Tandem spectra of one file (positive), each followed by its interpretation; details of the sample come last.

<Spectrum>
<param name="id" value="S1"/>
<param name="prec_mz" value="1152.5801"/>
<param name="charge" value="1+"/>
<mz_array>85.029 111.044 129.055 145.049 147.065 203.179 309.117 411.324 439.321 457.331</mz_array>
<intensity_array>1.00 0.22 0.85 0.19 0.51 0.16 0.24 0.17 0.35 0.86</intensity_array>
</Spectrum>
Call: Tentatively CC1OC(OC2C(CO)OC(OCC3OC(OC4C(OC(=O)C56CCC(C)(C)CC5C5=CCC7C8(C)CC(O)C(O)C(C)(C(=O)O)C8CCC7(C)C5(C)CC6)OC(CO)C(O)C4O)C(O)C(O)C3O)C(O)C2O)C(O)C(O)C1O or a related isomer (C54H86O25, [M+NH4]+). Confidence 0.52. It comes off at 5.3 min.
Peak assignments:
m/z 85.029 C4H5O2+
m/z 111.044 C6H7O2+
m/z 129.055 C6H9O3+
m/z 145.049 C6H9O4+
m/z 147.065 C6H11O4+
m/z 203.179 C15H23+
m/z 309.117 C12H21O9+
m/z 411.324 C28H43O2+
m/z 439.321 C29H43O3+
m/z 457.331 C29H45O4+

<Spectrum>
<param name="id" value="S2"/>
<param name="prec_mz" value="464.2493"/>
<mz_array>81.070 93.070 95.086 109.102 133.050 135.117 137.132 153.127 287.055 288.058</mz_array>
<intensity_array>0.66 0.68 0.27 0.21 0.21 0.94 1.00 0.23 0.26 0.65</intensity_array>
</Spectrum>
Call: Tentatively CC1(C)C2CC=C(COC3OC(COC4OCC(O)C(O)C4O)C(O)C(O)C3O)C1C2 or a related isomer (C21H34O10, [M+NH4]+). Likely class: Prenol lipids. Confidence 0.61. It comes off at 5.3 min.
Peak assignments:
m/z 81.070 C6H9+
m/z 93.070 C7H9+
m/z 95.086 C7H11+
m/z 109.102 C8H13+
m/z 133.050 C5H9O4+
m/z 135.117 C10H15+
m/z 137.132 C10H17+
m/z 153.127 C10H17O+

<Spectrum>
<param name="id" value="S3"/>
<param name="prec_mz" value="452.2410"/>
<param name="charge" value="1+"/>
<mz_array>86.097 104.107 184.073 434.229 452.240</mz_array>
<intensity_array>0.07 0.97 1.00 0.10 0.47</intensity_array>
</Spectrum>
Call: Ion C20H39NO8P+, likely [M+H]+ of C20H38NO8P; structure open. Likely class: Glycerophospholipids. Confidence 0.84. It comes off at 5.3 min.
Peak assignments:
m/z 86.097 C5H12N+
m/z 104.107 C5H14NO+
m/z 184.073 C5H15NO4P+
m/z 434.229 C20H37NO7P+ (H2O lost)
m/z 452.240 C20H39NO8P+ precursor

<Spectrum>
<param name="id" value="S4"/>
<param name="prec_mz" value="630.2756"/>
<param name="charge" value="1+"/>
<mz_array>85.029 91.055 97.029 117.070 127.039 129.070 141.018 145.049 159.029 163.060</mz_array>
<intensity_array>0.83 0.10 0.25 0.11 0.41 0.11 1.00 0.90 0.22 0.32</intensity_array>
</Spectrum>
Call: Ion C29H44NO14+, likely [M+NH4]+ of C29H40O14; structure open. Confidence 0.79. It comes off at 5.4 min.
Peak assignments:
m/z 85.029 C4H5O2+
m/z 91.055 C7H7+
m/z 97.029 C5H5O2+
m/z 117.070 C9H9+
m/z 127.039 C6H7O3+
m/z 129.070 C10H9+
m/z 141.018 C6H5O4+
m/z 145.049 C6H9O4+
m/z 159.029 C6H7O5+
m/z 163.060 C6H11O5+

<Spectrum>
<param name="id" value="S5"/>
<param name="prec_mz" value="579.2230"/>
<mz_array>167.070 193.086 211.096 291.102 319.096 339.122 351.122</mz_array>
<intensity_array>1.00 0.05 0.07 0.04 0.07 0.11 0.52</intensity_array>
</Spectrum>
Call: Formula candidates: C32H35O10+ 0.87. The first would be C32H34O10 as [M+H]+. Under C32H35O10+: fragment formulas: 351.122 C21H19O5+, 339.122 C20H19O5+, 319.096 C20H15O4+, 291.102 C19H15O3+, 211.096 C11H15O4+, 193.086 C11H13O3+, 167.070 C9H11O3+. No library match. It comes off at 5.4 min.

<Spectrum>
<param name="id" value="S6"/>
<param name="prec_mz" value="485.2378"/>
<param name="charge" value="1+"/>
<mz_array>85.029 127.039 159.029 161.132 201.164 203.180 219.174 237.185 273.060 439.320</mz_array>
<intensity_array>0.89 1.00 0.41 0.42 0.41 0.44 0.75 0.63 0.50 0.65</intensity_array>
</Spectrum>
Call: Ion C24H37O10+, likely [M+H]+ of C24H36O10; structure open. Confidence 0.75. It comes off at 5.6 min.
Peak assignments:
m/z 85.029 C4H5O2+
m/z 127.039 C6H7O3+
m/z 159.029 C6H7O5+
m/z 161.132 C12H17+
m/z 201.164 C15H21+
m/z 203.180 C15H23+
m/z 219.174 C15H23O+
m/z 237.185 C15H25O2+
m/z 273.060 C11H13O8+

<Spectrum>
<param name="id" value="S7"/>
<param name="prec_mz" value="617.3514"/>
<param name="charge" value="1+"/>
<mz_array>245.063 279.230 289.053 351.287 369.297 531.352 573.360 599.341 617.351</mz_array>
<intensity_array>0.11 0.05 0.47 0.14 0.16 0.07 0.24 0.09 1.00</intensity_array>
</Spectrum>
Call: Ion C29H54NaO12+, likely [M+Na]+ of C29H54O12; structure open. Confidence 0.88. It comes off at 5.6 min.
Peak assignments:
m/z 245.063 C8H14NaO7+
m/z 279.230 C16H32NaO2+
m/z 289.053 C9H14NaO9+
m/z 351.287 C20H40NaO3+
m/z 369.297 C20H42NaO4+
m/z 573.360 C28H54NaO10+ (CO2 lost)
m/z 599.341 C29H52NaO11+ (H2O lost)
m/z 617.351 C29H54NaO12+ precursor

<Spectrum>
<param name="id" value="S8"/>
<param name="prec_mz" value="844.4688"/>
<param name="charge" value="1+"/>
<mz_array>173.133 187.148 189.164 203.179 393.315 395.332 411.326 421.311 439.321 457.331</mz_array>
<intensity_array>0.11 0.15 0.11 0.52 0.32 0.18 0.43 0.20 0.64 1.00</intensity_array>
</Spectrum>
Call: [M+NH4]+ of C42H66O16; probably 3-Glu-28-Glu Medicagenic acid (NMR), CC1(C)CCC2(C(=O)OC3OC(CO)C(O)C(O)C3O)CCC3(C)C(=CCC4C5(C)CC(O)C(OC6OC(CO)C(O)C(O)C6O)C(C)(C(=O)O)C5CCC43C)C2C1 or a near isomer. Confidence 0.87. It comes off at 5.6 min.
Peak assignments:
m/z 173.133 C13H17+
m/z 187.148 C14H19+
m/z 189.164 C14H21+
m/z 203.179 C15H23+
m/z 393.315 C28H41O+
m/z 395.332 C28H43O+
m/z 411.326 C28H43O2+
m/z 421.311 C29H41O2+
m/z 439.321 C29H43O3+
m/z 457.331 C29H45O4+

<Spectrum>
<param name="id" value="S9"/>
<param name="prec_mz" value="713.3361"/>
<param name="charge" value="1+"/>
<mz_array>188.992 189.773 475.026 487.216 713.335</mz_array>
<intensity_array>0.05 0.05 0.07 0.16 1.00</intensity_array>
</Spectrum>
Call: Composition C35H53O15+; not identified further. A better scan would help confirm this. It comes off at 5.7 min.

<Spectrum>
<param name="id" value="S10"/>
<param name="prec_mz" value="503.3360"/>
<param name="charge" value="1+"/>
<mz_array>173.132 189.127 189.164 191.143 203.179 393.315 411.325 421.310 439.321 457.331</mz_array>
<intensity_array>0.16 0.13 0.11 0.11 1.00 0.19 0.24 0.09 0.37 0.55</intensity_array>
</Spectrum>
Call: [M+H]+ of C30H46O6; best candidate, uncertain: Medicagenic acid, CC1(C)CCC2(C(=O)O)CCC3(C)C(=CCC4C5(C)CC(O)C(O)C(C)(C(=O)O)C5CCC43C)C2C1. Confidence 0.61. It comes off at 5.8 min.
Structure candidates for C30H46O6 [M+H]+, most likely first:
Medicagenic acid, CC1(C)CCC2(C(=O)O)CCC3(C)C(=CCC4C5(C)CC(O)C(O)C(C)(C(=O)O)C5CCC43C)C2C1: 0.61
other: 0.39
Peak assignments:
m/z 173.132 C13H17+
m/z 189.127 C13H17O+
m/z 189.164 C14H21+
m/z 191.143 C13H19O+
m/z 203.179 C15H23+
m/z 393.315 C28H41O+
m/z 411.325 C28H43O2+ (C2H4O4 lost)
m/z 421.310 C29H41O2+ (CH6O4 lost)
m/z 439.321 C29H43O3+ (CH2O2 + H2O lost)
m/z 457.331 C29H45O4+ (CH2O2 lost)

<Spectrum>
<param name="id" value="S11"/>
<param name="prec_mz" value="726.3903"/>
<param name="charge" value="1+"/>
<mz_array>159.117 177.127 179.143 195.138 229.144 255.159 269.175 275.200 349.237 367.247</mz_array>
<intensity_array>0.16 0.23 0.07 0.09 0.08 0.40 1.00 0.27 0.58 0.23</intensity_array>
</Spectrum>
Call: Formula candidates: C33H60NO16+ 0.83. The first would be C33H56O16 as [M+NH4]+. Under C33H60NO16+: assigned ions: 367.247 C21H35O5+, 349.237 C21H33O4+, 275.200 C18H27O2+, 269.175 C15H25O4+, 255.159 C14H23O4+, 229.144 C12H21O4+, 195.138 C12H19O2+, 179.143 C12H19O+, 177.127 C12H17O+, 159.117 C12H15+. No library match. It comes off at 5.8 min.

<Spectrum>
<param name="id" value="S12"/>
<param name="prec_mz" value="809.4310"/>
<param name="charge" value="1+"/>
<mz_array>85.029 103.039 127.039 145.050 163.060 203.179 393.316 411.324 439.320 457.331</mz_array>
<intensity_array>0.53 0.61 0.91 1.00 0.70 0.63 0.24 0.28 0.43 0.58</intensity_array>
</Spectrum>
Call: Ion C42H65O15+, likely [M+H]+ of C42H64O15; structure open. Confidence 0.85. It comes off at 5.8 min.
Peak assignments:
m/z 85.029 C4H5O2+
m/z 103.039 C4H7O3+
m/z 127.039 C6H7O3+
m/z 145.050 C6H9O4+
m/z 163.060 C6H11O5+
m/z 203.179 C15H23+
m/z 393.316 C28H41O+
m/z 411.324 C28H43O2+
m/z 439.320 C29H43O3+
m/z 457.331 C29H45O4+

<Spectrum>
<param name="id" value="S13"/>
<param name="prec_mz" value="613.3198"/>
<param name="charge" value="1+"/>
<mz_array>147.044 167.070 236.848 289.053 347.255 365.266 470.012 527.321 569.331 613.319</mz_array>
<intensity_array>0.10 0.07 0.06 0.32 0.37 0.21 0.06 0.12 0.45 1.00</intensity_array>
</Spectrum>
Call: Ion C29H50NaO12+, likely [M+Na]+ of C29H50O12; structure open. Confidence 0.77. It comes off at 5.9 min.
Peak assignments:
m/z 147.044 C9H7O2+
m/z 167.070 C9H11O3+
m/z 289.053 C9H14NaO9+
m/z 347.255 C20H36NaO3+
m/z 365.266 C20H38NaO4+
m/z 527.321 C26H48NaO9+ (C3H2O3 lost)
m/z 569.331 C28H50NaO10+ (CO2 lost)
m/z 613.319 C29H50NaO12+ precursor

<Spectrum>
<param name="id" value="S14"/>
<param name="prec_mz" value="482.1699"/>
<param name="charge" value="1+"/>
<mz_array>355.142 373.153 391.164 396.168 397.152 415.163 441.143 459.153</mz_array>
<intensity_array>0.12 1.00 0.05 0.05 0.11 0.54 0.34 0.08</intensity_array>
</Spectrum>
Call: Formula candidates: C19H32NO11S+ 0.17. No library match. It comes off at 6.0 min.

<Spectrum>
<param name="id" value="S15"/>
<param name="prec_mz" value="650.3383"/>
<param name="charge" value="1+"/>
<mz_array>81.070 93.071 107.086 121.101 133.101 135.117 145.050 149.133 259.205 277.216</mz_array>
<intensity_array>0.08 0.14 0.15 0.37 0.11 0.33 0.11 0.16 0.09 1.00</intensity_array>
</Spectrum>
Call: Ion formula probably C30H52NO14+. Confidence 0.59. It comes off at 6.0 min.
Peak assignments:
m/z 81.070 C6H9+
m/z 93.071 C7H9+
m/z 107.086 C8H11+
m/z 121.101 C9H13+
m/z 133.101 C10H13+
m/z 135.117 C10H15+
m/z 145.050 C6H9O4+
m/z 149.133 C11H17+
m/z 259.205 C18H27O+
m/z 277.216 C18H29O2+

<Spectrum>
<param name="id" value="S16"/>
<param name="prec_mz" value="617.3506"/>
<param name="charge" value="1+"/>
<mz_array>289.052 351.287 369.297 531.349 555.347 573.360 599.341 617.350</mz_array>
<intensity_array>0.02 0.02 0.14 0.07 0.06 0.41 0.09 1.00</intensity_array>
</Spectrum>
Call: Ion C29H54NaO12+, likely [M+Na]+ of C29H54O12; structure open. Confidence 0.76. It comes off at 6.0 min.
Peak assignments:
m/z 289.052 C9H14NaO9+
m/z 351.287 C20H40NaO3+
m/z 369.297 C20H42NaO4+
m/z 531.349 C26H52NaO9+ (C3H2O3 lost)
m/z 573.360 C28H54NaO10+ (CO2 lost)
m/z 599.341 C29H52NaO11+ (H2O lost)
m/z 617.350 C29H54NaO12+ precursor

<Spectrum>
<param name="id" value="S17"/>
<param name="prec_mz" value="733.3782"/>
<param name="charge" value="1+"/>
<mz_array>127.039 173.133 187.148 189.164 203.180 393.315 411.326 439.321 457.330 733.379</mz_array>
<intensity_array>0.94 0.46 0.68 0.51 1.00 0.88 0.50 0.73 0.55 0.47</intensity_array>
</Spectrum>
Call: Ion formula probably C39H57O13+. Another ion of the same compound would help confirm this. Confidence 0.86. It comes off at 6.0 min.
Peak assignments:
m/z 127.039 C6H7O3+
m/z 173.133 C13H17+
m/z 187.148 C14H19+
m/z 189.164 C14H21+
m/z 203.180 C15H23+
m/z 393.315 C28H41O+
m/z 411.326 C28H43O2+
m/z 439.321 C29H43O3+
m/z 457.330 C29H45O4+
m/z 733.379 C39H57O13+ precursor

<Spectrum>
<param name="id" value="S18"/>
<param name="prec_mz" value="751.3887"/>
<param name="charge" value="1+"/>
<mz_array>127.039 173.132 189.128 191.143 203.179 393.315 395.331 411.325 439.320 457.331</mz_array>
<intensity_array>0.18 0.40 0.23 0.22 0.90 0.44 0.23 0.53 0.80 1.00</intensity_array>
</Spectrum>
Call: [M+H]+ of C39H58O14; probably CC1(C)CCC2(C(=O)O)CCC3(C)C(=CCC4C5(C)CC(O)C(O)C(C)(C(=O)OC6OC(COC(=O)CC(=O)O)C(O)C(O)C6O)C5CCC43C)C2C1 or a near isomer. Confidence 0.90. It comes off at 6.0 min.
Structure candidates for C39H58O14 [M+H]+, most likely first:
CC1(C)CCC2(C(=O)O)CCC3(C)C(=CCC4C5(C)CC(O)C(O)C(C)(C(=O)OC6OC(COC(=O)CC(=O)O)C(O)C(O)C6O)C5CCC43C)C2C1: 0.42
other: 0.58
Peak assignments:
m/z 127.039 C6H7O3+
m/z 173.132 C13H17+
m/z 189.128 C13H17O+
m/z 191.143 C13H19O+
m/z 203.179 C15H23+
m/z 393.315 C28H41O+
m/z 395.331 C28H43O+
m/z 411.325 C28H43O2+
m/z 439.320 C29H43O3+
m/z 457.331 C29H45O4+

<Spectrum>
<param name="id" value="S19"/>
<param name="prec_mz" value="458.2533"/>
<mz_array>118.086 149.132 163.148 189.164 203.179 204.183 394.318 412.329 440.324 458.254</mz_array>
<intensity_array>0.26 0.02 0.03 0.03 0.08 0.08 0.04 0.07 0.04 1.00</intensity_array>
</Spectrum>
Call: Ion formula probably C26H36NO6+. A better scan would help confirm this. Confidence 0.83. It comes off at 6.0 min.
Peak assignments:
m/z 118.086 C5H12NO2+
m/z 149.132 C11H17+
m/z 163.148 C12H19+
m/z 189.164 C14H21+
m/z 203.179 C15H23+
m/z 458.254 C26H36NO6+ precursor

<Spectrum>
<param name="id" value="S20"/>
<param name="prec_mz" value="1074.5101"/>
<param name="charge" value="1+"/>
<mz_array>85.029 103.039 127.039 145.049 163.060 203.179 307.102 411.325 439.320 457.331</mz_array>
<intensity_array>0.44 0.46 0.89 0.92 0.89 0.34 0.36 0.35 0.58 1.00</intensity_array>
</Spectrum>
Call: Ion C51H80NO23+, likely [M+NH4]+ of C51H76O23; structure open. Confidence 0.89. It comes off at 6.0 min.
Peak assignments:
m/z 85.029 C4H5O2+
m/z 103.039 C4H7O3+
m/z 127.039 C6H7O3+
m/z 145.049 C6H9O4+
m/z 163.060 C6H11O5+
m/z 203.179 C15H23+
m/z 307.102 C12H19O9+
m/z 411.325 C28H43O2+
m/z 439.320 C29H43O3+
m/z 457.331 C29H45O4+

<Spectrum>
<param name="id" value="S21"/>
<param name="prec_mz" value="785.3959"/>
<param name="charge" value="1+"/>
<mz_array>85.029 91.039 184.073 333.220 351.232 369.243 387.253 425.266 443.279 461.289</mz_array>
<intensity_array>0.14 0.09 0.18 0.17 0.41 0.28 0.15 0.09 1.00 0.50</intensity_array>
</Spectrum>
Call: Ion formula probably C39H61O16+. Likely class: Steroids and steroid derivatives. Confidence 0.82. It comes off at 6.1 min.
Peak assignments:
m/z 85.029 C4H5O2+
m/z 91.039 C3H7O3+
m/z 184.073 C9H12O4+•
m/z 333.220 C24H29O+
m/z 351.232 C24H31O2+
m/z 369.243 C24H33O3+
m/z 387.253 C24H35O4+
m/z 443.279 C27H39O5+
m/z 461.289 C27H41O6+

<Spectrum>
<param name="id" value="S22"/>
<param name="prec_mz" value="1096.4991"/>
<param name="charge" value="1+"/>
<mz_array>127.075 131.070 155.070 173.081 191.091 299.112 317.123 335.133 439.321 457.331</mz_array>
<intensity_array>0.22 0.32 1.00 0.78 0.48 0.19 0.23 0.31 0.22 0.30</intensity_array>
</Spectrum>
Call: Ion formula probably C51H79NNaO23+. Another ion of the same compound would help confirm this. Confidence 0.84. It comes off at 6.1 min.
Peak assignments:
m/z 127.075 C7H11O2+
m/z 131.070 C6H11O3+
m/z 155.070 C8H11O3+
m/z 173.081 C8H13O4+
m/z 191.091 C8H15O5+
m/z 299.112 C14H19O7+
m/z 317.123 C14H21O8+

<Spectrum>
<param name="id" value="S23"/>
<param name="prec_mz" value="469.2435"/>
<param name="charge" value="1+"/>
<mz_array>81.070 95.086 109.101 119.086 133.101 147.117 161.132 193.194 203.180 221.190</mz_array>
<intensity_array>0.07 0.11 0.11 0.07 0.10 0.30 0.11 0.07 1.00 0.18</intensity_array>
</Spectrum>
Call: Ion formula probably C24H37O9+. Confidence 0.53. It comes off at 6.2 min.
Peak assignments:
m/z 81.070 C6H9+
m/z 95.086 C7H11+
m/z 109.101 C8H13+
m/z 119.086 C9H11+
m/z 133.101 C10H13+
m/z 147.117 C11H15+
m/z 161.132 C12H17+
m/z 203.180 C15H23+
m/z 221.190 C15H25O+

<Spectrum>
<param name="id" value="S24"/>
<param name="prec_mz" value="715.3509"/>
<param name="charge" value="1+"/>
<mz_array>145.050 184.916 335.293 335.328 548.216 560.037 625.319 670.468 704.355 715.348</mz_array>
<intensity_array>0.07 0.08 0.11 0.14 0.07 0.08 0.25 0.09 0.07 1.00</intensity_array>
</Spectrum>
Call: Formula: undetermined. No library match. It comes off at 6.4 min.

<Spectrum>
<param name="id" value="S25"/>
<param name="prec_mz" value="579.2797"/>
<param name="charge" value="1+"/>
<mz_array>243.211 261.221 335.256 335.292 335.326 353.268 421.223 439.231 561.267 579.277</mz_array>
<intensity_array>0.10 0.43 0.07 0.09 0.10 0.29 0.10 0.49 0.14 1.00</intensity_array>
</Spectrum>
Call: Ion C28H44NaO11+, likely [M+Na]+ of C28H44O11; structure open. A better scan would help confirm this. Confidence 0.75. It comes off at 6.4 min.
Peak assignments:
m/z 243.211 C18H27+
m/z 261.221 C18H29O+
m/z 335.256 C19H36NaO3+
m/z 335.292 C20H40NaO2+
m/z 421.223 C23H33O7+
m/z 561.267 C28H42NaO10+ (H2O lost)
m/z 579.277 C28H44NaO11+ precursor

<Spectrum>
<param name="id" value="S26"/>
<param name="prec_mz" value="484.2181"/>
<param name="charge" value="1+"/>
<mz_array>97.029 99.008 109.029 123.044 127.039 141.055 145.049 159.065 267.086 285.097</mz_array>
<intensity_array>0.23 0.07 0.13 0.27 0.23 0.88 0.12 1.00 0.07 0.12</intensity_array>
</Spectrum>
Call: Ion formula probably C23H34NO10+. Confidence 0.69. It comes off at 6.5 min.
Peak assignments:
m/z 97.029 C5H5O2+
m/z 99.008 C4H3O3+
m/z 109.029 C6H5O2+
m/z 123.044 C7H7O2+
m/z 127.039 C6H7O3+
m/z 141.055 C7H9O3+
m/z 145.049 C6H9O4+
m/z 159.065 C7H11O4+
m/z 267.086 C13H15O6+
m/z 285.097 C13H17O7+

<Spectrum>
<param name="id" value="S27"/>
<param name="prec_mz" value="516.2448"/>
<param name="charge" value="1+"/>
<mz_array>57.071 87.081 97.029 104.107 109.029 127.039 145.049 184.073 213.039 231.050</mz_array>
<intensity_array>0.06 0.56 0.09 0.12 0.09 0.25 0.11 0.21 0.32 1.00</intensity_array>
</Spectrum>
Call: Ion C24H38NO11+, likely [M+NH4]+ of C24H34O11; structure open. Confidence 0.85. It comes off at 6.5 min.
Peak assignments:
m/z 57.071 C4H9+
m/z 87.081 C5H11O+
m/z 97.029 C5H5O2+
m/z 109.029 C6H5O2+
m/z 127.039 C6H7O3+
m/z 145.049 C6H9O4+
m/z 184.073 C9H12O4+•
m/z 213.039 C9H9O6+
m/z 231.050 C9H11O7+

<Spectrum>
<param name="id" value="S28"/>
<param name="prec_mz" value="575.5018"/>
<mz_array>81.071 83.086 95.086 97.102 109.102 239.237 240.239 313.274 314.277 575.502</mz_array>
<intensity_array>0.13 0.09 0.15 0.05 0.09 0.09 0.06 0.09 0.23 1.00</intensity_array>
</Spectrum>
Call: Composition C37H67O4+; not identified further. Confidence 1.00. It comes off at 7.0 min.
Peak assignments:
m/z 81.071 C6H9+
m/z 83.086 C6H11+
m/z 95.086 C7H11+
m/z 97.102 C7H13+
m/z 109.102 C8H13+
m/z 239.237 C16H31O+
m/z 313.274 C19H37O3+
m/z 575.502 C37H67O4+ precursor

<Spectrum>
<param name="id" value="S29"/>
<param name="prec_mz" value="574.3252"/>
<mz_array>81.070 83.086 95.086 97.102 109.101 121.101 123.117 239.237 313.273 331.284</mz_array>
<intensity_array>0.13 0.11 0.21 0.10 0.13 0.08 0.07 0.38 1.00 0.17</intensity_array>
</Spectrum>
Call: A weak lead: SQMG 16:0, C25H48O11S, [M+NH4]+. Confidence 0.58. It comes off at 7.1 min.
Peak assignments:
m/z 81.070 C6H9+
m/z 83.086 C6H11+
m/z 95.086 C7H11+
m/z 97.102 C7H13+
m/z 109.101 C8H13+
m/z 121.101 C9H13+
m/z 123.117 C9H15+
m/z 239.237 C16H31O+
m/z 313.273 C19H37O3+
m/z 331.284 C19H39O4+

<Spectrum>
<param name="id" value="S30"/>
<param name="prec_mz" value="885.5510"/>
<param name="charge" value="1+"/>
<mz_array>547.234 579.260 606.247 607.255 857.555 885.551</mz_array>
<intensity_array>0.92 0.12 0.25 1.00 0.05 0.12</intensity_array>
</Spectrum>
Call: Tentatively Pheophytin-b, C=Cc1c(C)c2cc3nc(c4c5[nH]c(cc6nc(cc1[nH]2)C(C=O)=C6CC)c(C)c5C(=O)C4C(=O)OC)C(CCC(=O)OCC=C(C)CCCC(C)CCCC(C)CCCC(C)C)C3C or a related isomer (C55H72N4O6, [M+H]+). Likely class: Tetrapyrroles and derivatives. Confidence 0.67. It comes off at 7.6 min.
Structure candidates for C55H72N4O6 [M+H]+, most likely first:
Pheophytin-b, C=Cc1c(C)c2cc3nc(c4c5[nH]c(cc6nc(cc1[nH]2)C(C=O)=C6CC)c(C)c5C(=O)C4C(=O)OC)C(CCC(=O)OCC=C(C)CCCC(C)CCCC(C)CCCC(C)C)C3C: 0.67
other: 0.33
Peak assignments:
m/z 547.234 C33H31N4O4+
m/z 579.260 C34H35N4O5+
m/z 606.247 C35H34N4O6+•
m/z 607.255 C35H35N4O6+
m/z 857.555 C54H73N4O5+ (CO lost)
m/z 885.551 C55H73N4O6+ precursor

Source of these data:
Species: Symphyotrichum dumosum
Instrument: Orbitrap Fusion
Study design: Survey of n-butanol extracts of many plant species and tissues (leaf, stem, flower) collected from a botanical garden, analysed by LC-MS/MS for plant peptides and metabolites. Each species and tissue is mostly a single extract, so the design does not support matched comparisons.
Material: leaf
Setting: botanical garden, adult live plants
Title: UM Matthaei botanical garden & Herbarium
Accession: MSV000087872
